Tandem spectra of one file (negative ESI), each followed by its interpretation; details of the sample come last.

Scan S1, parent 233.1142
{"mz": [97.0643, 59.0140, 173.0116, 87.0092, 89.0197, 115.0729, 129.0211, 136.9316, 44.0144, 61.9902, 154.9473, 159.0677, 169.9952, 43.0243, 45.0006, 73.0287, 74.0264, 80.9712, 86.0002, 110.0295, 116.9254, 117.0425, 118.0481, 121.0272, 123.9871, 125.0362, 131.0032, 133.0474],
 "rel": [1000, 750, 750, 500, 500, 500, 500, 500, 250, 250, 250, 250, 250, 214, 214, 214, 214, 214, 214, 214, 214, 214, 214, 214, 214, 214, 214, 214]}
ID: Fragments with one fitting formula: 87.0092 C3H3O3-, 74.0264 C2H4NO2-, 73.0287 C3H5O2-, 59.0140 C2H3O2-. Often a marker: 74.0264 (glycinate); isomers are possible. Retention time: 3.8 min.

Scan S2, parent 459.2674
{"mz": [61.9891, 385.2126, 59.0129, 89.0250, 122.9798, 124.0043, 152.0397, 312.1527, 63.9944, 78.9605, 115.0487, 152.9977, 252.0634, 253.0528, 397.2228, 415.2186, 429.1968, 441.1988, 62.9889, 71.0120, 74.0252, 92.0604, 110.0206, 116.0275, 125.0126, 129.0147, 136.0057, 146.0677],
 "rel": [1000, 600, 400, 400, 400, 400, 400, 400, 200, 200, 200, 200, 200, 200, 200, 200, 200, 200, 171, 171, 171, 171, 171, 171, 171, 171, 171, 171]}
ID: Fragments with one fitting formula: 89.0250 C3H5O3-, 74.0252 C2H4NO2-, 59.0129 C2H3O2-. Often a marker: 89.0250 (lactate), 74.0252 (glycinate); isomers are possible. Retention time: 3.7 min.

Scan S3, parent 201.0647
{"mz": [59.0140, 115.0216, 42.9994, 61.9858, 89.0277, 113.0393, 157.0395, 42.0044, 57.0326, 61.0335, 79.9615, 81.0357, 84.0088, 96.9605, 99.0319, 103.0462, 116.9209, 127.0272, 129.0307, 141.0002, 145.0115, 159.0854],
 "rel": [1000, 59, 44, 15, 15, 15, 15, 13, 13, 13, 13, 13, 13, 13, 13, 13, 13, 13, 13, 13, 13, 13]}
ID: Fragments with one fitting formula: 59.0140 C2H3O2-. Ranked ion formulas (unconfirmed): C11H9N2O2- (46% of fragment height). Retention time: 3.8 min.

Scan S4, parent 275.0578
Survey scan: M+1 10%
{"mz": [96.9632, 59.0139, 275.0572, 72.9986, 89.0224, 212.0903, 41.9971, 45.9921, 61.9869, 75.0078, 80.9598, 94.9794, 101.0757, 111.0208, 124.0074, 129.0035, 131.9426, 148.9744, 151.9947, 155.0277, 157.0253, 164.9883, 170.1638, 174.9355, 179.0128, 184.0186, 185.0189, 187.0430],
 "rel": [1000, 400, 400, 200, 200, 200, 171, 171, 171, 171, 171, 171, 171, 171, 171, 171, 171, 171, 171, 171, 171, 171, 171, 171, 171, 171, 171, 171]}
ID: Neutral losses: C6H10O4 to 129.0035. Fragments with one fitting formula: 75.0078 C2H3O3-, 59.0139 C2H3O2-. Retention time: 3.8 min.

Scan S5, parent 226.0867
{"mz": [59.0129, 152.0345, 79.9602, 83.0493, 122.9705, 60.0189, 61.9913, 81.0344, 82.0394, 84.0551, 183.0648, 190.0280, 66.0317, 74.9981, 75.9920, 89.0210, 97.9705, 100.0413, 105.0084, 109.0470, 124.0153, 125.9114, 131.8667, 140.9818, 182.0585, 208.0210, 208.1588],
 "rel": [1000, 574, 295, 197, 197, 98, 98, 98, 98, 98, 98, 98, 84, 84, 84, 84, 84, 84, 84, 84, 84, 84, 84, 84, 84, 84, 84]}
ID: Fragments with one fitting formula: 100.0413 C4H6NO2-, 59.0129 C2H3O2-. Retention time: 3.8 min.

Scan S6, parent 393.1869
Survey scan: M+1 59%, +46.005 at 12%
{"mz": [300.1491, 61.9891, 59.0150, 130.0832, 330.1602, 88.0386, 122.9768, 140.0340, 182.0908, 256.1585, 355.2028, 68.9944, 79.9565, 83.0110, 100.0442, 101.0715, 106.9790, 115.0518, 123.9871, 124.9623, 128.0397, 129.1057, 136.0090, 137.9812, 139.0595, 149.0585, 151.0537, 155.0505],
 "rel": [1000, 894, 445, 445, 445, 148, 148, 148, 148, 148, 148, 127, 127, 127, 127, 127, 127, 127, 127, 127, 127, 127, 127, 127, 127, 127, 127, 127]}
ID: Fragments with one fitting formula: 129.1057 C6H13N2O-, 101.0715 C4H9N2O-, 59.0150 C2H3O2-. Retention time: 3.8 min.

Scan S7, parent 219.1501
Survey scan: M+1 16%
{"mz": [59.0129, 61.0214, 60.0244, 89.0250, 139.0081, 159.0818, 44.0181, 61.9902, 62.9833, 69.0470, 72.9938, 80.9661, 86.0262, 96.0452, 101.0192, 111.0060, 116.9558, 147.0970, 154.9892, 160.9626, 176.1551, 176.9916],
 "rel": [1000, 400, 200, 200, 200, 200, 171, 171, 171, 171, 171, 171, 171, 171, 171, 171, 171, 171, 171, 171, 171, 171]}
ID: Fragments with one fitting formula: 69.0470 C3H5N2-. Retention time: 3.8 min.

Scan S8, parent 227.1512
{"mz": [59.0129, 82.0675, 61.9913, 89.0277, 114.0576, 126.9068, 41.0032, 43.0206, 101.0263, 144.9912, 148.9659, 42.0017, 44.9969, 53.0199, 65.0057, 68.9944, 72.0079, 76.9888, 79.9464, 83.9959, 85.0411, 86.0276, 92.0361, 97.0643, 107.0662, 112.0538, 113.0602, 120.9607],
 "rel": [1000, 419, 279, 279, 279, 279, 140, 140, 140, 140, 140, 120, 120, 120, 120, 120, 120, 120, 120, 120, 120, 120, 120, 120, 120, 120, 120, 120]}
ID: Fragments with one fitting formula: 114.0576 C5H8NO2-, 85.0411 C3H5N2O-, 82.0675 C5H8N-, 43.0206 C2H3O-. Ranked ion formulas (unconfirmed): C10H19N4O2- (44% of fragment height). Retention time: 3.8 min.

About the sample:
Species: Haliotis discus hannai
Instrument: ABI Sciex 5600 TripleTOF
Study design: Juvenile Pacific abalone were acclimated at 10 °C or 30 °C for 62 days, then exposed to acute 31 °C heat stress. Hepatopancreas metabolomes were compared before and after heat exposure to study metabolic adaptation to heat.
Preparation in this study: Hepatopancreas of three pooled abalones ground in liquid nitrogen, extracted with methanol:acetonitrile:water 2:2:1, dried and reconstituted; HILIC UHPLC (BEH Amide) on TripleTOF 6600, positive and negative mode.
Sample: treatment: 31 °C acute heat for 3 hours; material: hepatopancreas; method: negative ion mode, HILIC; acclimation: 30 °C for 62 days
Data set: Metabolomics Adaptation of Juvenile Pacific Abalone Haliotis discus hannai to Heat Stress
